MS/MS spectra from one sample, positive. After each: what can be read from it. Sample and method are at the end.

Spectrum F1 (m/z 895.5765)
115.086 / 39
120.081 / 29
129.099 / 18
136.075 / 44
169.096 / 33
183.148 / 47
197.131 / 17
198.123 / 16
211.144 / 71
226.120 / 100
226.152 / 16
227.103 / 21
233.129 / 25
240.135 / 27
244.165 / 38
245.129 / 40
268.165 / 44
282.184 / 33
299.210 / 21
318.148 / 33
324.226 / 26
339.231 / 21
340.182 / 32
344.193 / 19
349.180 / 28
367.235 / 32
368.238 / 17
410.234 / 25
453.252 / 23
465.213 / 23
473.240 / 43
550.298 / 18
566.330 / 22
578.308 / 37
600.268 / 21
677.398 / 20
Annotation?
By mass alone: 120.081 C8H10N+, 115.086 C5H11N2O+. RT 4.9 min.

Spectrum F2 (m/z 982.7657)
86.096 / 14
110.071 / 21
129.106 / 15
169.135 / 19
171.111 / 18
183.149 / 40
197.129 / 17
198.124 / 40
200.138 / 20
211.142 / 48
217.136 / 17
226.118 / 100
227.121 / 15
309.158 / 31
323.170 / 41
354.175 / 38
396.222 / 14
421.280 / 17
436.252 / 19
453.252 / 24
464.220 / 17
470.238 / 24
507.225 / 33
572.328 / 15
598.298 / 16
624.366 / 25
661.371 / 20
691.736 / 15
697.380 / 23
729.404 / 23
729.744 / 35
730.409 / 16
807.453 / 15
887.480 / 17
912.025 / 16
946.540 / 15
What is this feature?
By mass alone: 169.135 C9H17N2O+, 86.096 C5H12N+. RT 4.9 min.

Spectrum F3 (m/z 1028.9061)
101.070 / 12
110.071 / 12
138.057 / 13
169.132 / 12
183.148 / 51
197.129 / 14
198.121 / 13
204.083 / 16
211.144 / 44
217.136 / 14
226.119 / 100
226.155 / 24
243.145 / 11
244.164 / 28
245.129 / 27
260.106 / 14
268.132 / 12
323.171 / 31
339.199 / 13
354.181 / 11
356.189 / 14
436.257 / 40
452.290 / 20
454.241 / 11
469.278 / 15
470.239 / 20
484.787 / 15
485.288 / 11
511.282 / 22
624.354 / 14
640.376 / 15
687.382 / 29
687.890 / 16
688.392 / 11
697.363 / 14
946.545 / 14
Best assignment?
By mass alone: 110.071 C5H8N3+, 101.070 C4H9N2O+. RT 5.0 min.

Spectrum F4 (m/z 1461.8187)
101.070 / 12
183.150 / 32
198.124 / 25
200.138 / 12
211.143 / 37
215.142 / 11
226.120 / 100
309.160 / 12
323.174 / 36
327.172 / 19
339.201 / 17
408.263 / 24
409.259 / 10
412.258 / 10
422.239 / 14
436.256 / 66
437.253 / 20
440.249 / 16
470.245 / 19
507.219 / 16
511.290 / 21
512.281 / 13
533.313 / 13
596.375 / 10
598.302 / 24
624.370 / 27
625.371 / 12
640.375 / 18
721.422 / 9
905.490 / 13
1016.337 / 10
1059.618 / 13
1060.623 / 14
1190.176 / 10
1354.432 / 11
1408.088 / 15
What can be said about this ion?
By mass alone: 101.070 C4H9N2O+. RT 5.0 min.

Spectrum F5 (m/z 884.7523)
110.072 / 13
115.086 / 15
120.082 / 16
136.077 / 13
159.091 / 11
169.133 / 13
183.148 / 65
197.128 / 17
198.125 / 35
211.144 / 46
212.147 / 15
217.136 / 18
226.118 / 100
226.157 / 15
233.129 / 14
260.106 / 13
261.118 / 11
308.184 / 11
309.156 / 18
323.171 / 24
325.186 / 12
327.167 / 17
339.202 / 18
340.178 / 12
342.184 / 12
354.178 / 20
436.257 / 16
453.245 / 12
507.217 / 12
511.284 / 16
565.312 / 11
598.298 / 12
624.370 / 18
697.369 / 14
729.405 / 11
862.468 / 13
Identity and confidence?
By mass alone: 159.091 C10H11N2+, 136.077 C8H10NO+, 115.086 C5H11N2O+. RT 5.0 min.

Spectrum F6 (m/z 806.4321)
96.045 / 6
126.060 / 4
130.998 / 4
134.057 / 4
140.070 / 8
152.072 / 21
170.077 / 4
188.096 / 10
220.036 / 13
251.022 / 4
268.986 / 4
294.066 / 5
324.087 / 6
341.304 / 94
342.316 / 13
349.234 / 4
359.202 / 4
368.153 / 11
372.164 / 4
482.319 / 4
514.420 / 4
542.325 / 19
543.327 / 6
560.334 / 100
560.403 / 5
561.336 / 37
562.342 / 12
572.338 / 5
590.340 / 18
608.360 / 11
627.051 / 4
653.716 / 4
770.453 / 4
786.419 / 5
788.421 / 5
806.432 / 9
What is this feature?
By mass alone: 152.072 C8H10NO2+, 96.045 C5H6NO+. RT 6.7 min.

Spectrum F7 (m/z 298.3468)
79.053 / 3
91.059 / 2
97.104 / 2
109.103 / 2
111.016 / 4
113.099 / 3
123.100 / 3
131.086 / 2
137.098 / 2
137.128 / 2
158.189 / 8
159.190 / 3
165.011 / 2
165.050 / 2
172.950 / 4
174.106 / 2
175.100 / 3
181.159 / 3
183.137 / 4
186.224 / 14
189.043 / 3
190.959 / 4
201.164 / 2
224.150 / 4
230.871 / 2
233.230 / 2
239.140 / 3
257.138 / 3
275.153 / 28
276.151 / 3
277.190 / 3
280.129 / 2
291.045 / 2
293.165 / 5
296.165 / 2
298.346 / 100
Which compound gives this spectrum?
Best ion formula, uncertain: C20H44N+. RT 7.1 min.

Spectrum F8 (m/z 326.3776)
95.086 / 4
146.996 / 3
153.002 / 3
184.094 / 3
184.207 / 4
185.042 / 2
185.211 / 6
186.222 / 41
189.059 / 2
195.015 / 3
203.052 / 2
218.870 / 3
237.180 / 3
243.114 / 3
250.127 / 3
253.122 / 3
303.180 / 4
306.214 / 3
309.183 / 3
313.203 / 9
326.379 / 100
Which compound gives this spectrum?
Likely formula C22H48N ([M]+, ion C22H48N+). Likely class: Organonitrogen compounds. RT 7.8 min.
Possible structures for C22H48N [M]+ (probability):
- 0.30 Didecyl-dimethylammonium, CCCCCCCCCC[N+](C)(C)CCCCCCCCCC
- 0.70 other
Fragment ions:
- 326.379 = C22H48N+ (precursor)
- 186.222 = C12H28N+
- 184.207 = C12H26N+

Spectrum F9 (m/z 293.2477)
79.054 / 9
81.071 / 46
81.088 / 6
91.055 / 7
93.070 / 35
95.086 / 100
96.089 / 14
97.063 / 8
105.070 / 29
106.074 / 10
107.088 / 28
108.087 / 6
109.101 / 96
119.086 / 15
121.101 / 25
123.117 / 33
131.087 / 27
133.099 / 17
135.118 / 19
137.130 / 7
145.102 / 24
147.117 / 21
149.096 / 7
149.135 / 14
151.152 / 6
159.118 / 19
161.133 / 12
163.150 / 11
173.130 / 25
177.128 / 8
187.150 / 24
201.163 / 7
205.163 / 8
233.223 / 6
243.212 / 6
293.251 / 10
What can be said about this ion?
Tentatively the lipid FA 18:3 methyl ester (C19H32O2, [M+H]+). RT 8.7 min.
Fragment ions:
- 293.251 = C19H33O2+ (precursor)
- 243.212 = C18H27+ (CH6O2 lost)
- 177.128 = C12H17O+
- 161.133 = C12H17+
- 149.096 = C10H13O+
- 147.117 = C11H15+
- 145.102 = C11H13+
- 123.117 = C9H15+
- 121.101 = C9H13+
- 119.086 = C9H11+
- 109.101 = C8H13+
- 105.070 = C8H9+
- 95.086 = C7H11+
- 93.070 = C7H9+
- 91.055 = C7H7+
- 79.054 = C6H7+

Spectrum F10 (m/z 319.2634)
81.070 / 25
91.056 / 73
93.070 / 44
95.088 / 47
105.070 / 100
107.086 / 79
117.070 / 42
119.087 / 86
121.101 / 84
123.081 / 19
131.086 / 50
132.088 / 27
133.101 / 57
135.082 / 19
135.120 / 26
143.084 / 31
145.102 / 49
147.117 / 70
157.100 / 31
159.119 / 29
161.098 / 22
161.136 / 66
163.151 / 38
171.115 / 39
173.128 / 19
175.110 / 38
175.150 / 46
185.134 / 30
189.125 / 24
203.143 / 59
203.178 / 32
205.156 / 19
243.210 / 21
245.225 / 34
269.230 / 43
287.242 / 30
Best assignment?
Tentatively the lipid FA 20:4 methyl ester (C21H34O2, [M+H]+). RT 8.9 min.
Fragment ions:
- 245.225 = C18H29+ (C3H6O2 lost)
- 243.210 = C18H27+ (C3H8O2 lost)
- 203.178 = C15H23+
- 203.143 = C14H19O+
- 157.100 = C12H13+
- 147.117 = C11H15+
- 145.102 = C11H13+
- 133.101 = C10H13+
- 131.086 = C10H11+
- 123.081 = C8H11O+
- 121.101 = C9H13+
- 119.087 = C9H11+
- 117.070 = C9H9+
- 107.086 = C8H11+
- 105.070 = C8H9+
- 93.070 = C7H9+
- 81.070 = C6H9+

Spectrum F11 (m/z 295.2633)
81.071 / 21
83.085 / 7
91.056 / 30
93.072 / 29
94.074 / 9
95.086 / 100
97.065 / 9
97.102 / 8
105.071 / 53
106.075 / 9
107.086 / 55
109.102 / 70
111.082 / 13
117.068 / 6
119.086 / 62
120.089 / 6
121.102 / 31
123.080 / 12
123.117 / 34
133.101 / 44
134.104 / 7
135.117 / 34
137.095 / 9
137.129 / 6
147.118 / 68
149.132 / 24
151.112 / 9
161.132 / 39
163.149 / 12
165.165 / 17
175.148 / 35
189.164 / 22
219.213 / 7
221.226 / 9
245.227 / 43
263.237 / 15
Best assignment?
Likely formula C19H34O2 ([M+H]+, ion C19H35O2+). Likely class: Fatty Acyls. RT 9.1 min.
Fragment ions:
- 263.237 = C18H31O+ (CH4O lost)
- 245.227 = C18H29+ (CH6O2 lost)
- 221.226 = C16H29+ (C3H6O2 lost)
- 165.165 = C12H21+
- 163.149 = C12H19+
- 161.132 = C12H17+
- 151.112 = C10H15O+
- 149.132 = C11H17+
- 137.095 = C9H13O+
- 135.117 = C10H15+
- 133.101 = C10H13+
- 123.117 = C9H15+
- 123.080 = C8H11O+
- 119.086 = C9H11+
- 109.102 = C8H13+
- 107.086 = C8H11+
- 105.071 = C8H9+
- 97.102 = C7H13+
- 97.065 = C6H9O+
- 95.086 = C7H11+
- 83.085 = C6H11+
- 81.071 = C6H9+

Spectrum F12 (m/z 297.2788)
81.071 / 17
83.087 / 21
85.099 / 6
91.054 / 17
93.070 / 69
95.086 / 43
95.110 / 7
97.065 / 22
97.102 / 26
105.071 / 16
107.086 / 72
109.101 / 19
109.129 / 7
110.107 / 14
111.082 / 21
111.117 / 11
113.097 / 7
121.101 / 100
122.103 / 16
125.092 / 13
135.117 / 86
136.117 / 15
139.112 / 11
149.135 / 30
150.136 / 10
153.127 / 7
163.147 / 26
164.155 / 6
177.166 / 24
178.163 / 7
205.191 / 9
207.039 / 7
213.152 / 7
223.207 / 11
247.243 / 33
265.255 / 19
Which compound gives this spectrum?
Likely formula C19H36O2 ([M+H]+, ion C19H37O2+). Likely class: Fatty Acyls. RT 9.5 min.
Fragment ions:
- 247.243 = C18H31+ (CH6O2 lost)
- 223.207 = C15H27O+ (C4H10O lost)
- 153.127 = C10H17O+
- 139.112 = C9H15O+
- 135.117 = C10H15+
- 121.101 = C9H13+
- 113.097 = C7H13O+
- 111.117 = C8H15+
- 109.101 = C8H13+
- 107.086 = C8H11+
- 97.102 = C7H13+
- 97.065 = C6H9O+
- 95.086 = C7H11+
- 93.070 = C7H9+
- 91.054 = C7H7+

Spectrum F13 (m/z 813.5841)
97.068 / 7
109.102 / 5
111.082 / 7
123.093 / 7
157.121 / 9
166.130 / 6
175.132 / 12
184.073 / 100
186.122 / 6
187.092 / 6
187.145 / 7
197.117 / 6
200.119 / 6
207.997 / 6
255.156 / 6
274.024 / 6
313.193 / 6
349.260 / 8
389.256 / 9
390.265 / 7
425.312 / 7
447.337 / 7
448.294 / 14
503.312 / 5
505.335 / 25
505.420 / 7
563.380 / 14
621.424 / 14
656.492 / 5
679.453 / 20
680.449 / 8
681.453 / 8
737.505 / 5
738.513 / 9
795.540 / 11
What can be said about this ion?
By mass alone: 123.093 C7H11N2+, 109.102 C8H13+. RT 9.8 min.

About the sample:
Organism: Homo sapiens
MS platform: maXis
Material: breast milk
Extract: methanol-water (4:1)
Method: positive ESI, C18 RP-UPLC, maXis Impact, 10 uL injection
Clinical group: healthy
Accession: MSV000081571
